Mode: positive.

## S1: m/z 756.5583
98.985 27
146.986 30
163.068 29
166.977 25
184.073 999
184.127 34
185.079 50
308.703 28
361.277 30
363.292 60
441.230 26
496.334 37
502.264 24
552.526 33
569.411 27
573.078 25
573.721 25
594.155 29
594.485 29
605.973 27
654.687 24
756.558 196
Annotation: Likely formula C42H78NO8P ([M+H]+, ion C42H79NO8P+). A better scan would help confirm this. RT 12.5 min.
Peak assignments: 185.079 C9H13O4+; 756.558 C42H79NO8P+ (precursor)

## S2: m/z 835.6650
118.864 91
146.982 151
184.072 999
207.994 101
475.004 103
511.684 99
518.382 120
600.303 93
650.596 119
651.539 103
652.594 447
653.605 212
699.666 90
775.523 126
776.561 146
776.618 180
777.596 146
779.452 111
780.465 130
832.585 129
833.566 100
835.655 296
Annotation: Best ion formula, uncertain: C49H92N2O6P+. RT 12.5 min.
Peak assignments: 651.539 C35H76N2O6P+; 776.618 C46H85N2O5P+•; 777.596 C46H84NO6P+•

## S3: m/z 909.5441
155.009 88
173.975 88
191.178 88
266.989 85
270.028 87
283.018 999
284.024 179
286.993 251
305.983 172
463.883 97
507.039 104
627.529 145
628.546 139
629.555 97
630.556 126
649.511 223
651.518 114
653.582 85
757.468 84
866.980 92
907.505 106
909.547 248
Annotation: Likely formula C47H83O13P ([M+Na]+, ion C47H83NaO13P+). RT 12.7 min.
Peak assignments: 191.178 C14H23+; 283.018 C6H13NaO9P+; 909.547 C47H83NaO13P+ (precursor)

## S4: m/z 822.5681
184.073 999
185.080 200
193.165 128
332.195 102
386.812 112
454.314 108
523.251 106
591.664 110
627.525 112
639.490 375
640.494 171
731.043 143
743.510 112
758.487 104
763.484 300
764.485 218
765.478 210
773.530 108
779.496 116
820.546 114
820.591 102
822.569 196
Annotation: Tentatively the lipid PC 38:6;O (C46H80NO9P, [M+H]+). A better scan would help confirm this. RT 12.8 min.
Peak assignments: 332.195 C16H31NO4P+; 454.314 C25H44NO6+; 758.487 C44H71O8P+•; 763.484 C43H72O9P+ loss of C3H9N; 764.485 C42H71NO9P+ loss of C4H10; 773.530 C45H76NO7P+•; 822.569 C46H81NO9P+ (precursor)

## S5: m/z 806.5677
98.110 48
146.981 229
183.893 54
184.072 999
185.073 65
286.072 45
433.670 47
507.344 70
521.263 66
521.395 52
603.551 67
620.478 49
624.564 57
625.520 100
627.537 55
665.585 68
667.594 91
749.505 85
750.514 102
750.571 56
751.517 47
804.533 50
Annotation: Likely formula C46H80NO8P ([M+H]+, ion C46H81NO8P+). RT 12.9 min.
Peak assignments: 507.344 C26H52O7P+; 521.263 C28H42O7P+; 620.478 C37H67NO4P+; 665.585 C45H77O3+; 749.505 C43H74O8P+ loss of C3H7N

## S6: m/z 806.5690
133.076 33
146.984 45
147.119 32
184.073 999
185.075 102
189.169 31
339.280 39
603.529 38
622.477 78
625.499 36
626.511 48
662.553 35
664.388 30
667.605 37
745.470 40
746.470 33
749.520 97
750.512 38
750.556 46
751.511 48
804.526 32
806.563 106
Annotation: Likely formula C46H80NO8P ([M+H]+, ion C46H81NO8P+). Class: Glycerophospholipids. RT 13.0 min.
Peak assignments: 146.984 C4H4O4P+; 806.563 C46H81NO8P+ (precursor)

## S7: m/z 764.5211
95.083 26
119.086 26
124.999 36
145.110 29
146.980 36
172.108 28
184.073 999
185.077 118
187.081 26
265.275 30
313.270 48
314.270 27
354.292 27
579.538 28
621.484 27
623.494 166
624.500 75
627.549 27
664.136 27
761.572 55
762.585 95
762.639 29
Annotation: Best ion formula, uncertain: C43H75NO8P+. RT 13.1 min.
Peak assignments: 313.270 C19H37O3+

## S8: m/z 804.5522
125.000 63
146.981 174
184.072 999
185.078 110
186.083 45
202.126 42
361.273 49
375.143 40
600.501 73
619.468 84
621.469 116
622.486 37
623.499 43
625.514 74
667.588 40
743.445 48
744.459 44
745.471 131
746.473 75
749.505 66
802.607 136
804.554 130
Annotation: Probably PC 38:7, C46H78NO8P, as [M+H]+. RT 13.1 min.
Peak assignments: 125.000 C2H6O4P+; 361.273 C23H37O3+; 746.473 C42H69NO8P+ loss of C4H10; 749.505 C43H74O8P+ loss of C3H5N; 804.554 C46H79NO8P+ (precursor)

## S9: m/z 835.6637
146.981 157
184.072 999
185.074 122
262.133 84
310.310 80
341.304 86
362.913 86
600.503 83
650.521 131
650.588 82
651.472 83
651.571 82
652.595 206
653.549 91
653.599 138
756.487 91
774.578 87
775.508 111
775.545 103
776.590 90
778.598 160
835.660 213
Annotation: Likely formula C49H91N2O6P ([M+H]+, ion C49H92N2O6P+). Class: Sphingolipids. RT 13.2 min.
Peak assignments: 310.310 C20H40NO+; 341.304 C21H41O3+; 651.472 C38H68O6P+; 776.590 C46H83NO6P+ loss of C3H9N; 778.598 C45H83N2O6P+•; 835.660 C49H92N2O6P+ (precursor)

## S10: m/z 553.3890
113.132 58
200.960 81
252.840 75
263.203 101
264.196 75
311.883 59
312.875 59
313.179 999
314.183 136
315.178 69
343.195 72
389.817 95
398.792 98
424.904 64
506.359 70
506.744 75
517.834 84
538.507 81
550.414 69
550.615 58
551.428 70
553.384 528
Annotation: Best ion formula, uncertain: C30H58NaO5S+. A better scan would help confirm this. RT 13.4 min.
Peak assignments: 113.132 C8H17+; 263.203 C14H31O2S+; 313.179 C15H30NaO3S+; 343.195 C18H31O4S+; 553.384 C30H58NaO5S+ (precursor)
Structure candidates for C30H58O5S [M+Na]+, most likely first: Didodecyl 3,3'-sulphinylbispropionate, CCCCCCCCCCCCOC(=O)CC[S+]([O-])CCC(=O)OCCCCCCCCCCCC: 0.24; not listed: 0.76

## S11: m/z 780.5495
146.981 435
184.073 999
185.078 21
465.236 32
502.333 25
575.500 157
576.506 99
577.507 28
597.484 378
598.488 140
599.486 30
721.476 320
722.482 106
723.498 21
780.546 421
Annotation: Best ion formula, uncertain: C42H80NNaO8P+. RT 13.4 min.
Peak assignments: 146.981 C2H5NaO4P+; 721.476 C39H71NaO8P+ loss of C3H9N; 780.546 C42H80NNaO8P+ (precursor)

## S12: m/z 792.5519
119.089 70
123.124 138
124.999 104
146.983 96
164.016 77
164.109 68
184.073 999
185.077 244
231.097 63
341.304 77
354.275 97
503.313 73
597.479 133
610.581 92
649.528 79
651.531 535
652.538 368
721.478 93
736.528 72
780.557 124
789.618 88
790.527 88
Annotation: Best ion formula, uncertain: C45H79NO8P+. Class: Glycerophospholipids. RT 13.5 min.
Peak assignments: 124.999 C2H6O4P+; 146.983 C4H4O4P+; 231.097 C7H20O6P+; 341.304 C21H41O3+; 503.313 C26H48O7P+; 649.528 C40H74O4P+; 652.538 C39H75NO4P+; 721.478 C41H70O8P+ loss of C4H9N; 736.528 C42H75NO7P+ loss of C3H4O

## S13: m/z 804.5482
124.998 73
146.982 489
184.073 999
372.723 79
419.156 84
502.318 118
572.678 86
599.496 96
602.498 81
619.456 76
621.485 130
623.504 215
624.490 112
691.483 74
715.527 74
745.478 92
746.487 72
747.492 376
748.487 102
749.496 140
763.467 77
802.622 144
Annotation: Likely formula C46H78NO8P ([M+H]+, ion C46H79NO8P+). RT 13.5 min.
Peak assignments: 691.483 C44H68O4P+; 715.527 C40H76O8P+ loss of C6H3N; 745.478 C43H70O8P+ loss of C3H9N; 747.492 C43H72O8P+ loss of C3H7N; 748.487 C42H71NO8P+ loss of C4H8; 749.496 C42H72NO8P+•

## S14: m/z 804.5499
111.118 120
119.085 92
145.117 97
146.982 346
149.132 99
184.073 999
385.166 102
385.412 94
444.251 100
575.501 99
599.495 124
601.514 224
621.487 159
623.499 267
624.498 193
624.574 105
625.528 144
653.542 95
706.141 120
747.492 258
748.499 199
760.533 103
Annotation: Likely formula C46H78NO8P ([M+H]+, ion C46H79NO8P+). Class: Glycerophospholipids. RT 13.6 min.
Peak assignments: 111.118 C8H15+; 119.085 C9H11+; 149.132 C11H17+; 444.251 C22H39NO6P+; 575.501 C37H67O4+; 601.514 C39H69O4+; 747.492 C43H72O8P+ loss of C3H7N; 760.533 C45H77O7P+•

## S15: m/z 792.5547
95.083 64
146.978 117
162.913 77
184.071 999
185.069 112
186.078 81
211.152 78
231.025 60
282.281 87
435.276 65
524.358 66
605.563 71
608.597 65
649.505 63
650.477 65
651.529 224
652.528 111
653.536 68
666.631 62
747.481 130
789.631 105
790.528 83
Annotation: Best ion formula, uncertain: C45H79NO8P+. RT 13.6 min.
Peak assignments: 231.025 C5H12O8P+; 605.563 C43H73O+; 650.477 C34H69NO8P+

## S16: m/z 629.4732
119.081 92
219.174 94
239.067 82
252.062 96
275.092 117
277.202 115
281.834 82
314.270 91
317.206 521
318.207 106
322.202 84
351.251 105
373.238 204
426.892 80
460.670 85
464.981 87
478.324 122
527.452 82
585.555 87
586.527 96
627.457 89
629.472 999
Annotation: Best ion formula, uncertain: C37H66NaO6+. RT 13.6 min.

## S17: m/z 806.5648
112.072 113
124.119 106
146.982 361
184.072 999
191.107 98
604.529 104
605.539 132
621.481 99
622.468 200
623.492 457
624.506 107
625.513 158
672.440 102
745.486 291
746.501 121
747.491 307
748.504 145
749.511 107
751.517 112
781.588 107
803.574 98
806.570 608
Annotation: Likely formula C46H80NO8P ([M+H]+, ion C46H81NO8P+). RT 13.6 min.
Peak assignments: 191.107 C12H15O2+; 604.529 C38H70NO4+; 747.491 C43H72O8P+ loss of C3H9N; 748.504 C43H73O8P+•; 749.511 C43H74O8P+ loss of C3H7N; 751.517 C42H74NO8P+•; 806.570 C46H81NO8P+ (precursor)

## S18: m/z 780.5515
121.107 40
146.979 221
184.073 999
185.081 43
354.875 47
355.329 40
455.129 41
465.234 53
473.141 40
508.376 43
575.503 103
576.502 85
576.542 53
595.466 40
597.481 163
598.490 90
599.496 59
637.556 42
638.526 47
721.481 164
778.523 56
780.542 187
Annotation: Best ion formula, uncertain: C42H80NNaO8P+. Class: Glycerophospholipids. RT 13.8 min.
Peak assignments: 185.081 C9H13O4+; 465.234 C23H39NaO6P+; 508.376 C26H55NO6P+; 721.481 C39H71NaO8P+ loss of C3H9N; 780.542 C42H80NNaO8P+ (precursor)

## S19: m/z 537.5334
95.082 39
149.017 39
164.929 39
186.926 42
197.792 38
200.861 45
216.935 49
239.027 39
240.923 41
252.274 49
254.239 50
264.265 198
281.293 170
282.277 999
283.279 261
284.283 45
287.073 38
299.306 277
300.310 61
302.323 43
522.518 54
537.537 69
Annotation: Likely formula C34H68N2O2 ([M+H]+, ion C34H69N2O2+). A better scan would help confirm this. RT 14.0 min.
Peak assignments: 281.293 C18H37N2+; 282.277 C18H36NO+; 299.306 C18H39N2O+; 537.537 C34H69N2O2+ (precursor)
Structure candidates for C34H68N2O2 [M+H]+, most likely first: N-[2-(hexadecanoylamino)ethyl]hexadecanamide, CCCCCCCCCCCCCCCC(=O)NCCNC(=O)CCCCCCCCCCCCCCC: 0.26; 2-hexyl-N-[2-(2-hexyldecanoylamino)ethyl]decanamide, CCCCCCCCC(CCCCCC)C(=O)NCCNC(=O)C(CCCCCC)CCCCCCCC: 0.03; not listed: 0.71

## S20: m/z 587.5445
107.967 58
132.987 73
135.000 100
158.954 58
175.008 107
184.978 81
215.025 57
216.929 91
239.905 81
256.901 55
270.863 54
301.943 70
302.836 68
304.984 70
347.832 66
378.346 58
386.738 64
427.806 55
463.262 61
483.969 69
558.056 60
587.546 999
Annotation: Best ion formula, uncertain: C36H72N2NaO2+. This ion alone may not settle the call. RT 14.4 min.

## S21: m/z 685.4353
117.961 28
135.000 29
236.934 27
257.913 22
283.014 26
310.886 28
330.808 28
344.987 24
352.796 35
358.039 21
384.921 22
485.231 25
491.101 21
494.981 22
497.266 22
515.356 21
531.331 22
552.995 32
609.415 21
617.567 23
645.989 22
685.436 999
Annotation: Composition C42H63NaO4P+; not identified further. This ion alone may not settle the call. RT 14.8 min.

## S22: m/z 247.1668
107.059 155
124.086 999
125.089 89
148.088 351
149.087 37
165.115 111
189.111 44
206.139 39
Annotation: Best ion formula, uncertain: C12H19N6+. RT 16.3 min.
Peak assignments: 107.059 C6H7N2+; 124.086 C6H10N3+; 148.088 C8H10N3+ loss of C4H9N3

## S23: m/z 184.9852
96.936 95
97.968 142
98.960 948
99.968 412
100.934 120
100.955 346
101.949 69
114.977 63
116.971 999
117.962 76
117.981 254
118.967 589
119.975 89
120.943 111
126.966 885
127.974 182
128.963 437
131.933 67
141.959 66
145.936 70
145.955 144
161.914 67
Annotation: Reads as inorganic or metal-containing ion. RT 16.4 min.

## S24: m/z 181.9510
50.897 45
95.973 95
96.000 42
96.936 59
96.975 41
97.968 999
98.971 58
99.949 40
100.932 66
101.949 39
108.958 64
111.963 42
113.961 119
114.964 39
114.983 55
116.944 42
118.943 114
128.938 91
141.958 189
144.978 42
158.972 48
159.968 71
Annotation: Reads as inorganic or metal-containing ion. RT 16.7 min.

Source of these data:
Source: Mus musculus
Mass spectrometer: maXis
Preparation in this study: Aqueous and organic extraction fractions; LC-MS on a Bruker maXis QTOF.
Extract: aqueous
Title: Mouse dataset
Repository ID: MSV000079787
